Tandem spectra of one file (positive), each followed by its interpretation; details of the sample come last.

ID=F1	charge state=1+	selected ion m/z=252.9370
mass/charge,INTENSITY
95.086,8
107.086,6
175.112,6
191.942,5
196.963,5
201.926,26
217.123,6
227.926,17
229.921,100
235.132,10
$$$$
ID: No annotation. It comes off at 34 s.

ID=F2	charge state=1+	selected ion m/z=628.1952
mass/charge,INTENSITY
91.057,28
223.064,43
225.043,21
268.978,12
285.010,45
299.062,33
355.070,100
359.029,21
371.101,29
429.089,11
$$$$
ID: Likely siloxane background ion. It comes off at 403 s.

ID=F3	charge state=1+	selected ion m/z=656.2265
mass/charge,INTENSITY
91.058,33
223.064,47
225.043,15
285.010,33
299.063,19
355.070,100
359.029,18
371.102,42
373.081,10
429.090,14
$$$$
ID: Likely siloxane background ion. It comes off at 403 s.

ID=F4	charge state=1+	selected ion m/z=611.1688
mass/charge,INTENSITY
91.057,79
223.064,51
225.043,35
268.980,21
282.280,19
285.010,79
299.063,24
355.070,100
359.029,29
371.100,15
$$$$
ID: Likely siloxane background ion. It comes off at 403 s.

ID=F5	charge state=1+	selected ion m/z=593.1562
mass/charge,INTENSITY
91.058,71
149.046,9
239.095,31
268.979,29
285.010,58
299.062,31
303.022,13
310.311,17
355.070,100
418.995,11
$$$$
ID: Likely siloxane background ion. It comes off at 404 s.

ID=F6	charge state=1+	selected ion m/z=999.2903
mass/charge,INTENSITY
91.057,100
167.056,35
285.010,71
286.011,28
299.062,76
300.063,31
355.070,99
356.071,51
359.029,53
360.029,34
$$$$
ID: Likely siloxane background ion. It comes off at 478 s.

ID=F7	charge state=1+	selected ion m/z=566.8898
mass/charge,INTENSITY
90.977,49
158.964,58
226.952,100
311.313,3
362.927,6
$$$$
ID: Likely inorganic or metal-containing ion. It comes off at 486 s.

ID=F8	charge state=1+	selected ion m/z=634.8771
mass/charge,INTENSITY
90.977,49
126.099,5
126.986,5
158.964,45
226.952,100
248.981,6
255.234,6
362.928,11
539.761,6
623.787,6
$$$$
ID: Likely inorganic or metal-containing ion. It comes off at 486 s.

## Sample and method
MS platform: Q Exactive
Study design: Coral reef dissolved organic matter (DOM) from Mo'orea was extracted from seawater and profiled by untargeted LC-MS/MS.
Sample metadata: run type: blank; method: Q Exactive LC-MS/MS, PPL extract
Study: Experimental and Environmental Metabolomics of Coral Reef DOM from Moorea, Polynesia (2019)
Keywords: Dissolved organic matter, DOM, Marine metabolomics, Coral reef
